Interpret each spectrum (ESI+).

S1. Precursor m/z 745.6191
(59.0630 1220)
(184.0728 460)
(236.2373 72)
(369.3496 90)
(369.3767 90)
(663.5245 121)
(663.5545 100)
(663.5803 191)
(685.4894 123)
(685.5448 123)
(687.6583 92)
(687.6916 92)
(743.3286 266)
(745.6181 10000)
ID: Best ion formula, uncertain: C42H86N2O6P+. Retention 9.5 min.

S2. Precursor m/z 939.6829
(88.0769 366)
(578.5170 467) C39H71K+•
(602.5161 406)
(603.5301 2102) C41H72K+
(604.5351 4397) C41H73K+•
(624.5148 495) C41H68O4+•
(625.5045 320)
(626.5173 1057) C43H71K+•
(627.5294 738) C43H72K+
(628.5414 1558) C41H72O4+•
(640.5068 511)
(922.7332 663)
(922.7614 827)
(939.6878 10000) precursor
ID: Best ion formula, uncertain: C59H96KO6+. Retention 10.0 min.

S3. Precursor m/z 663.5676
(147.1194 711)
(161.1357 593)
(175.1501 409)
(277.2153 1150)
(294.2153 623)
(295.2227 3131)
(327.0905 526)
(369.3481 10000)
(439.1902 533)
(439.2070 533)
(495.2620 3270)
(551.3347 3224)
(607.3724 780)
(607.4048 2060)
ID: The ion is C45H75O3+. A better scan would help confirm this. Retention 9.5 min.

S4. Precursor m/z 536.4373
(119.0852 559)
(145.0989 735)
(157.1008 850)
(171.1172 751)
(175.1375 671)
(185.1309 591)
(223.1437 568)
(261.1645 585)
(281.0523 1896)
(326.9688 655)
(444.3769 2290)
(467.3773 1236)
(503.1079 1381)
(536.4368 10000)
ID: Low-mass fragments fit 171.1172 C13H15+, 157.1008 C12H13+, 119.0852 C9H11+. No formula scored well. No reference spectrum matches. Retention 9.5 min.

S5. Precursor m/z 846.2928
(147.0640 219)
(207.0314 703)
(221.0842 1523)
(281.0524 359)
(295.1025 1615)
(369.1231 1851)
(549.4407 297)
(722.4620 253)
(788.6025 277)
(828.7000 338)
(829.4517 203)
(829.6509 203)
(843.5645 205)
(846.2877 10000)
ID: Reads as siloxane background ion. Retention 9.5 min.

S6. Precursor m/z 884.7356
(549.4863 518) C35H65O4+
(573.4844 3525) C37H65O4+
(575.5025 5347) C37H67O4+
(577.5137 766)
(601.5142 309)
(611.4637 239) C39H63O5+
(849.6971 256) C55H93O6+ loss of H2O + NH3
(867.7023 1754) C55H95O7+ loss of NH3
(884.7338 10000) precursor
ID: Best ion formula, uncertain: C55H98NO7+. Retention 9.6 min.

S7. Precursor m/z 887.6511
(575.5015 5220) C37H67O4+
(576.5040 10000) C39H69K+•
(602.5204 478)
(870.7212 2883)
ID: Best ion formula, uncertain: C55H92KO6+. Another ion of the same compound would help confirm this. Retention 9.8 min.

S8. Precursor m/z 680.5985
(295.2251 551) C18H31O3+
(369.3528 10000) C27H45+
(495.2641 798)
(551.3292 684)
(607.3925 1247)
(663.4516 3735)
(663.5753 1694) C45H75O3+ loss of NH3
(680.6060 905) precursor
ID: Tentatively CCCc1oc(CCCCCCCCC(=O)OC2CCC3(C)C(=CCC4C3CCC3(C)C(C(C)CCCC(C)C)CCC43)C2)c(C)c1C or a related isomer (C45H74O3, [M+NH4]+). Retention 10.1 min.

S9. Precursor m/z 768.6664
(151.0748 842) C9H11O2+
(163.1488 352) C12H19+
(177.1616 270)
(184.0728 412)
(191.1081 899) C12H15O2+
(203.1783 287) C15H23+
(219.1372 284) C14H19O2+
(409.3185 345)
(505.4641 288) C36H59N+•
(580.4255 349)
(733.5167 289)
(750.7341 564)
(751.6378 2622) C53H83O2+ loss of NH3
(768.6686 10000) precursor
ID: Best ion formula, uncertain: C53H86NO2+. Retention 9.6 min.

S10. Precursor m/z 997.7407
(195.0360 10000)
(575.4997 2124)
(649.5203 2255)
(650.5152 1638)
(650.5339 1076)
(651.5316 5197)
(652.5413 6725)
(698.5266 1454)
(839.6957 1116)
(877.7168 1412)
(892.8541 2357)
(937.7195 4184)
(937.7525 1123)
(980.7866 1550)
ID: Losses from the precursor: C2H4O2 to 937.7195. No formula scored well. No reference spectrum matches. Retention 10.3 min.

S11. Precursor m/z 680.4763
(295.2268 679)
(369.3487 2441)
(495.2650 2389) C30H40O4P+ loss of C12H27N
(551.3289 2168) C34H48O4P+ loss of C8H19N
(607.3925 3349) C38H56O4P+ loss of C4H11N
(663.4537 10000) C42H64O4P+ loss of NH3
(663.5709 1481)
ID: [M+NH4]+ of C42H63O4P; probably Tris(2,4-di-tert-butylphenyl)phosphate, CC(C)(C)c1ccc(OP(=O)(Oc2ccc(C(C)(C)C)cc2C(C)(C)C)Oc2ccc(C(C)(C)C)cc2C(C)(C)C)c(C(C)(C)C)c1 or a near isomer. Likely class: Organic phosphoric acids and derivatives. Retention 9.5 min.
Ranked candidates for C42H63O4P [M+NH4]+: Tris(2,4-di-tert-butylphenyl)phosphate, CC(C)(C)c1ccc(OP(=O)(Oc2ccc(C(C)(C)C)cc2C(C)(C)C)Oc2ccc(C(C)(C)C)cc2C(C)(C)C)c(C(C)(C)C)c1: 0.35 | tris(3,5-ditert-butylphenyl) phosphate, CC(C)(C)c1cc(OP(=O)(Oc2cc(C(C)(C)C)cc(C(C)(C)C)c2)Oc2cc(C(C)(C)C)cc(C(C)(C)C)c2)cc(C(C)(C)C)c1: 0.04 | not listed: 0.61

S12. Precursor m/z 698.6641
(341.3052 1442) C21H41O3+
(397.3675 1682) C25H49O3+
(663.6251 10000) C43H83O4+ loss of H2O + NH3
(698.6639 893) precursor
ID: Best ion formula, uncertain: C43H88NO5+. Retention 9.6 min.

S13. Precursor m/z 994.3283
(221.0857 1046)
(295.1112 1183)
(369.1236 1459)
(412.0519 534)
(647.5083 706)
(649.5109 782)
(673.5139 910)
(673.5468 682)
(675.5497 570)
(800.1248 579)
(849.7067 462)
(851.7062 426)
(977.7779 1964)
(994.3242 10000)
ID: Reads as siloxane background ion. A better scan would help confirm this. Retention 10.0 min.

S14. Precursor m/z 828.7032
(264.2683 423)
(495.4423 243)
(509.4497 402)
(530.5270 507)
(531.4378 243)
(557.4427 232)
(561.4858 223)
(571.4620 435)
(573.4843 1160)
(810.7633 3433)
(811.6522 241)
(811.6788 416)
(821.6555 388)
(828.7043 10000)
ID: The ion is C52H94NO6+. Retention 9.8 min.

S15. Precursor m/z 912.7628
(577.5158 1355) C37H69O4+
(599.4998 300)
(601.5175 6914) C39H69O4+
(603.5357 4458) C39H71O4+
(613.4832 479) C39H65O5+
(625.5165 495) C41H69O4+
(895.7308 2290)
(912.7638 10000) precursor
ID: Best ion formula, uncertain: C57H102NO7+. Retention 9.9 min.

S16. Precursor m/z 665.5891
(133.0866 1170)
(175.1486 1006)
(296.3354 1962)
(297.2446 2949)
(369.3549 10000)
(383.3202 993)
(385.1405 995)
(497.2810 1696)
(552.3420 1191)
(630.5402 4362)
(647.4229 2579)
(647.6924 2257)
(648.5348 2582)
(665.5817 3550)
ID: Best ion formula, uncertain: C45H77O3+. Retention 9.7 min.

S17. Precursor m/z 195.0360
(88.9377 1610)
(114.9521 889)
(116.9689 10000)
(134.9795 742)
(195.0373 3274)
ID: Reads as inorganic or metal-containing ion. Retention 9.8 min.

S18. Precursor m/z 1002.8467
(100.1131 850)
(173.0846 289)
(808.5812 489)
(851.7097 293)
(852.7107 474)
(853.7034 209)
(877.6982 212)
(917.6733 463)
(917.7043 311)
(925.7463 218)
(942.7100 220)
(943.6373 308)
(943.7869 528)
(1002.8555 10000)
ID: Best ion formula, uncertain: C65H112NO6+. Retention 10.2 min.

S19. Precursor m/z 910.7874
(563.5010 463) C36H67O4+
(577.5143 914)
(589.5168 1223) C38H69O4+
(591.5311 1022)
(611.4965 804)
(612.6105 268) C42H78NO+
(623.4957 566) C40H65NO4+•
(625.5208 231) C41H69O4+
(630.6155 679) C42H80NO2+
(637.5150 516)
(828.7085 718) C52H94NO6+ loss of C6H10
(892.8397 1577)
(893.7546 979) C58H101O6+ loss of NH3
(910.7834 10000) precursor
ID: The ion is C58H104NO6+. Likely class: Glycerolipids. Retention 10.4 min.

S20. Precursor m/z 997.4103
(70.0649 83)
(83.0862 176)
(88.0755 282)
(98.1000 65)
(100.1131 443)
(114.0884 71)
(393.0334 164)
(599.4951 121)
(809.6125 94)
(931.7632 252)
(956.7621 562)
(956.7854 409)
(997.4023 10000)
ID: Low-mass fragments fit 100.1131 C6H14N+, 88.0755 C4H10NO+, 83.0862 C6H11+, 70.0649 C4H8N+. No formula scored well. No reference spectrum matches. Retention 10.5 min.

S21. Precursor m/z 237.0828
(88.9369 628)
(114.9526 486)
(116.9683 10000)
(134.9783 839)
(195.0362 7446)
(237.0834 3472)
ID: Likely calcium adduct ion: CaC8H21O3S+. Retention 9.7 min.

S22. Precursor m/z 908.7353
(573.4866 369) C37H65O4+
(587.4672 138) C37H63O5+
(589.4835 142) C37H65O5+
(595.4646 145)
(597.4865 2673) C39H65O4+
(599.4987 1361)
(601.5197 955) C39H69O4+
(609.4570 143)
(621.4863 397) C41H65O4+
(623.4953 220)
(714.6586 153)
(873.6920 226) C57H93O6+ loss of H2O + NH3
(891.7043 1016) C57H95O7+ loss of NH3
(908.7357 10000) precursor
ID: Likely formula C57H94O7 ([M+NH4]+, ion C57H98NO7+). Retention 9.5 min.

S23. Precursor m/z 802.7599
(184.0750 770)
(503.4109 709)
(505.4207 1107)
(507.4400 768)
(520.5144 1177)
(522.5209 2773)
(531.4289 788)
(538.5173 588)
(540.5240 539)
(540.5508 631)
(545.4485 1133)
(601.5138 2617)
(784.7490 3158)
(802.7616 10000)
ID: Best ion formula, uncertain: C52H100NO4+. A better scan would help confirm this. Retention 9.6 min.

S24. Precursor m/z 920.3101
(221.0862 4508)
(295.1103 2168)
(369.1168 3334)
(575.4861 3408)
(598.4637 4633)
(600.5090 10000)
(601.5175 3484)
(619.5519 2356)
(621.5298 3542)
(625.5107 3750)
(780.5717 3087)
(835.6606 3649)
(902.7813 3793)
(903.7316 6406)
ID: Reads as siloxane background ion. A better scan would help confirm this. Retention 9.8 min.

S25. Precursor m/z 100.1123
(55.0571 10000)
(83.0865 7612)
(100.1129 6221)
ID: The ion is C6H14N+. Retention 9.7 min.

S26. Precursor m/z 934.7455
(339.2911 219) C21H39O3+
(589.4775 173)
(599.5101 158)
(615.5007 291) C39H67O5+
(621.4897 170) C41H65O4+
(623.5034 3604) C41H67O4+
(625.5193 731) C41H69O4+
(647.5070 235) C43H67O4+
(649.5252 178)
(917.7174 1047)
(934.7532 10000) precursor
ID: Likely formula C59H96O7 ([M+NH4]+, ion C59H100NO7+). Retention 9.7 min.

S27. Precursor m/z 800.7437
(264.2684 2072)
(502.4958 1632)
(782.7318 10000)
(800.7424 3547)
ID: Likely formula C52H97NO4 ([M+H]+, ion C52H98NO4+). Retention 9.5 min.

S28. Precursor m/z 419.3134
(57.0703 966) C4H9+
(71.0866 2107) C5H11+
(85.1017 1472) C6H13+
(127.1477 2883) C9H19+
(149.0225 9233) C8H5O3+
(195.0364 1302)
(198.9644 759)
(217.0119 793)
(275.1600 1675)
(314.9833 1910)
(314.9991 1672)
(384.3179 2111)
(402.3338 1080)
(419.3159 10000) precursor
ID: Likely formula C26H42O4 ([M+H]+, ion C26H43O4+). Retention 9.6 min.
Ranked candidates for C26H42O4 [M+H]+: Bis(3,5,5-trimethylhexyl) phthalate, CC(CCOC(=O)c1ccccc1C(=O)OCCC(C)CC(C)(C)C)CC(C)(C)C: 0.08 | Diisononyl phthalate, CC(C)CCCCCCOC(=O)c1ccccc1C(=O)OCCCCCCC(C)C: 0.06 | not listed: 0.86

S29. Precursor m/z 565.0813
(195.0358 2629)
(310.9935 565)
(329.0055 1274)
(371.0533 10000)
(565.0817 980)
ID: Candidate ion formulas, none certain: C16H27N2O16P2+ (score 0.13, explains 91%). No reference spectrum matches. Retention 9.7 min.

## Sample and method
Organism or sample type: Homo sapiens
Run details: material: fasted plasma; method: positive mode QTOF; clinical group: healthy control
Project: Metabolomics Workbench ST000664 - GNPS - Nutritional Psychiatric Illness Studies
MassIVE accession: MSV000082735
